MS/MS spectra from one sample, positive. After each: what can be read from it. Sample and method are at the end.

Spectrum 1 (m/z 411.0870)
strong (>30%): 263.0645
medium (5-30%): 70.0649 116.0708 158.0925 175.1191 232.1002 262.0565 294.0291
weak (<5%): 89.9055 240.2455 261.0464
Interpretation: Low-mass fragments fit 158.0925 C6H12N3O2+, 116.0708 C5H10NO2+, 70.0649 C4H8N+. Formula candidates: C18H15N6O4S+, score 0.12. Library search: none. Eluted at 546 s.

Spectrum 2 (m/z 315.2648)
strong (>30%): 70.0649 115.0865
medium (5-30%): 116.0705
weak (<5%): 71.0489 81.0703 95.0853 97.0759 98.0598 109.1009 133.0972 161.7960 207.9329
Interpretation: Likely Ornithine-C12:0, CCCCCCCCCCCC(=O)NC(CCCN)C(=O)O or a close isomer (C17H34N2O3, [M+H]+). Likely class: Carboxylic acids and derivatives. Eluted at 469 s.
Structure candidates for C17H34N2O3 [M+H]+, most likely first: Ornithine-C12:0, CCCCCCCCCCCC(=O)NC(CCCN)C(=O)O: 82%; other: 18%

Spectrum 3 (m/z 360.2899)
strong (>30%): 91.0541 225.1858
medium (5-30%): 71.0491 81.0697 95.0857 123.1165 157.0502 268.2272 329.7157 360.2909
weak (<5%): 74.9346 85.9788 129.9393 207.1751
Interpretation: Fragment formulas: 95.0857 C7H11+, 91.0541 C7H7+, 71.0491 C4H7O+. Composition C23H38NO2+; not identified further. Eluted at 501 s.

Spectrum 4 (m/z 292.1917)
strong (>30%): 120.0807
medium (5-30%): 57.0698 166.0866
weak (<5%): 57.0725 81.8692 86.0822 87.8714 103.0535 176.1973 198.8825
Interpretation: [M+H]+ of C17H25NO3, probably Phe-C8:0, CCCCCCCC(=O)NC(Cc1ccccc1)C(=O)O. Likely class: Carboxylic acids and derivatives. Eluted at 542 s.
Structure candidates for C17H25NO3 [M+H]+, most likely first: Phe-C8:0, CCCCCCCC(=O)NC(Cc1ccccc1)C(=O)O: 71%; other: 29%

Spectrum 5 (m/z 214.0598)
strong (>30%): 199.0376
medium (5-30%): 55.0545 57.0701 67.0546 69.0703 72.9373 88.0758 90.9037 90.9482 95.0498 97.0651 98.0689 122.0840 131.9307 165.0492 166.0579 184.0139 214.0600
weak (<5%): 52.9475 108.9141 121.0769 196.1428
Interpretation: Low-mass fragments fit 67.0546 C5H7+, 55.0545 C4H7+. Formula: undetermined. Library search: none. Eluted at 497 s.

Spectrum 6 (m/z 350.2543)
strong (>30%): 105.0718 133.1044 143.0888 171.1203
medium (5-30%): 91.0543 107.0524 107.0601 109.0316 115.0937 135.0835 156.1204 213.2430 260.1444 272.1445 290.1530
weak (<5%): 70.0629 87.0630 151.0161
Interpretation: Low-mass fragments fit 107.0601 C6H7N2+, 91.0543 C7H7+. Formula: undetermined. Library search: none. Eluted at 520 s.

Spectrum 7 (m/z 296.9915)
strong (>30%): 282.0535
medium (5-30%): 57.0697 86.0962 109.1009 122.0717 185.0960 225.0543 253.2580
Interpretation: Low-mass fragments fit 86.0962 C5H12N+, 57.0697 C4H9+. Commonly read as 86.0962 (leucine or isoleucine immonium), though other structures fit. Formula: undetermined. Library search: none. Eluted at 498 s.

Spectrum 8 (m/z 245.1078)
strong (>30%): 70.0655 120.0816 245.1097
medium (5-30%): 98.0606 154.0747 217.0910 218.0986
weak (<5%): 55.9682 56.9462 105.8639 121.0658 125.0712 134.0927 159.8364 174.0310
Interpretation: Low-mass fragments fit 98.0606 C5H8NO+, 70.0655 C4H8N+. Commonly read as 70.0655 (proline immonium), though other structures fit. Formula: undetermined. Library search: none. Eluted at 453 s.

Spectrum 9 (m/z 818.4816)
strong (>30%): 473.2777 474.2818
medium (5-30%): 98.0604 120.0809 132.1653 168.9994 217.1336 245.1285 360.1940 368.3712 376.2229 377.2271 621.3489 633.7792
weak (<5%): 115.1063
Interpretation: Low-mass fragments fit 120.0809 C8H10N+, 98.0604 C5H8NO+. Commonly read as 120.0809 (phenylalanine immonium), though other structures fit. Formula: undetermined. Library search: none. Eluted at 394 s.

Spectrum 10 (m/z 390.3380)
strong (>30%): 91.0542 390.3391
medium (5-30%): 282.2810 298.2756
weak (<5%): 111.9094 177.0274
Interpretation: Low-mass fragments fit 91.0542 C7H7+. Commonly read as 91.0542 (benzyl or tropylium), though other structures fit. Formula candidates: C25H44NO2+, score 0.15. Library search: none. Eluted at 445 s.

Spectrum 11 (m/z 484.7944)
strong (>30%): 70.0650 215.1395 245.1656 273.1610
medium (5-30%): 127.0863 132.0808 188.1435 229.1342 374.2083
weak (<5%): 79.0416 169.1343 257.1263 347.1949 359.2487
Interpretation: Low-mass fragments fit 132.0808 C9H10N+, 127.0863 C6H11N2O+, 70.0650 C4H8N+. Commonly read as 70.0650 (proline immonium), though other structures fit. Formula: undetermined. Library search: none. Eluted at 375 s.

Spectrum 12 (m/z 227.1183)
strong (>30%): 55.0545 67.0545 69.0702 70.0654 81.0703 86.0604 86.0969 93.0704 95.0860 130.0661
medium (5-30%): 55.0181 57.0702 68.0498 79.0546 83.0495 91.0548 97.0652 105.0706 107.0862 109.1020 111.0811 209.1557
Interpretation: Ion formula probably C14H15N2O+. The call may need more than this one scan. Eluted at 391 s.

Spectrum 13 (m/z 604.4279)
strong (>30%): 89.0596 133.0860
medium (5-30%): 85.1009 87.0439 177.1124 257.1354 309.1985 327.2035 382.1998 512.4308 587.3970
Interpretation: Likely formula C28H58O12 ([M+NH4]+, ion C28H62NO12+). Eluted at 498 s.
Structure candidates for C28H58O12 [M+NH4]+, most likely first: CC(CO)OCC(C)OCC(C)OCC(C)OCC(C)OCC(C)OCCOCCOCCOCCOCCO (in silico): 9%; CC(O)COC(C)COC(C)COC(C)COC(C)COC(C)COCCOCCOCCOCCOCCO (in silico): 4%; other: 87%

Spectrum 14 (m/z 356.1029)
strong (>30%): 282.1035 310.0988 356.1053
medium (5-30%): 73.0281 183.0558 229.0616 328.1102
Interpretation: Composition C21H14N3O3+; not identified further. Eluted at 545 s.

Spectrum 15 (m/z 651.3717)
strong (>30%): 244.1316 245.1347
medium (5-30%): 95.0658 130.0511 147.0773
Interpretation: Composition C31H51N6O9+; not identified further. This scan alone may not settle the call. Eluted at 411 s.

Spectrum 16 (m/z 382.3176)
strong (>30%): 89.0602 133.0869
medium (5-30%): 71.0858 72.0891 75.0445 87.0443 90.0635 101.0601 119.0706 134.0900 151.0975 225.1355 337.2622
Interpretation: Low-mass fragments fit 151.0975 C7H11N4+, 119.0706 C5H11O3+, 101.0601 C5H9O2+, 89.0602 C4H9O2+, 87.0443 C4H7O2+, 75.0445 C3H7O2+, 71.0858 C5H11+. Commonly read as 89.0602 (polyethylene glycol unit), though other structures fit. Formula: undetermined. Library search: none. Eluted at 523 s.

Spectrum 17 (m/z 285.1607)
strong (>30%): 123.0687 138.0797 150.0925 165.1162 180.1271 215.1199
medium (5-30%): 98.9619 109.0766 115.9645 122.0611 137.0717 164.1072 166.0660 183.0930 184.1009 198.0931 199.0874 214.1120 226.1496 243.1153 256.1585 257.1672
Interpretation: Low-mass fragments fit 164.1072 C10H14NO+, 109.0766 C6H9N2+. Formula: undetermined. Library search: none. Eluted at 440 s.

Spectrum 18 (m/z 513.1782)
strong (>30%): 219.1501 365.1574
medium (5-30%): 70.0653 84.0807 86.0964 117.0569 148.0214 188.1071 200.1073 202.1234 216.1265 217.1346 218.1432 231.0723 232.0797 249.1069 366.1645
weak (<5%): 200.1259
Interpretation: Low-mass fragments fit 86.0964 C5H12N+, 84.0807 C5H10N+, 70.0653 C4H8N+. Commonly read as 84.0807 (lysine or pipecolate immonium), though other structures fit. Formula: undetermined. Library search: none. Eluted at 429 s.

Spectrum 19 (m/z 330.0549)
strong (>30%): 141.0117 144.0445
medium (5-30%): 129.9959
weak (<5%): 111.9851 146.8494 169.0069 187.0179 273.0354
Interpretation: [M+H]+ of C15H11N3O4S, probably Indolokine A3, O=C(O)CNC(=O)c1csc(C(=O)c2c[nH]c3ccccc23)n1. Likely class: Carboxylic acids and derivatives. Eluted at 398 s.
Structure candidates for C15H11N3O4S [M+H]+, most likely first: Indolokine A3, O=C(O)CNC(=O)c1csc(C(=O)c2c[nH]c3ccccc23)n1: 78%; other: 22%

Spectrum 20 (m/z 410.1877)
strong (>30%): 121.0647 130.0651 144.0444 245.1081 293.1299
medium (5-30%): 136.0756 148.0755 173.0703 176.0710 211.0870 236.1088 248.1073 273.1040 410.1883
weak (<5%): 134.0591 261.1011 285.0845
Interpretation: Likely formula C26H23N3O2 ([M+H]+, ion C26H24N3O2+). Eluted at 486 s.

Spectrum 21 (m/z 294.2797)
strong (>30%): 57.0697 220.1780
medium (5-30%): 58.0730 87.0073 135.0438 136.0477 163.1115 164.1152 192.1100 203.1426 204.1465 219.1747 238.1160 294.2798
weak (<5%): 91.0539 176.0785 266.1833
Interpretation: Ion formula probably C19H36NO+. Another ion of the same compound would help confirm this. Some main peaks are unassigned, so the spectrum may be mixed. Eluted at 579 s.

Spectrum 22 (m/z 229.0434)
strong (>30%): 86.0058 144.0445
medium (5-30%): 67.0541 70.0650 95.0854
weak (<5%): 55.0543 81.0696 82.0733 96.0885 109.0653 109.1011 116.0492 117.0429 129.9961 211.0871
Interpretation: Fragment formulas: 144.0445 C9H6NO+, 86.0058 C3H4NS+. [M+H]+ of C12H8N2OS, probably Indothiazinone, O=C(c1nccs1)c1c[nH]c2ccccc12. Likely class: Indoles and derivatives. Eluted at 464 s.
Structure candidates for C12H8N2OS [M+H]+, most likely first: Indothiazinone, O=C(c1nccs1)c1c[nH]c2ccccc12: 79%; other: 21%

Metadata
Source: Escherichia coli
Instrument: Orbitrap ID-X
Sample: medium: LB; extract: methanol pellet extraction; method: Orbitrap ID-X LC-MS/MS
Project: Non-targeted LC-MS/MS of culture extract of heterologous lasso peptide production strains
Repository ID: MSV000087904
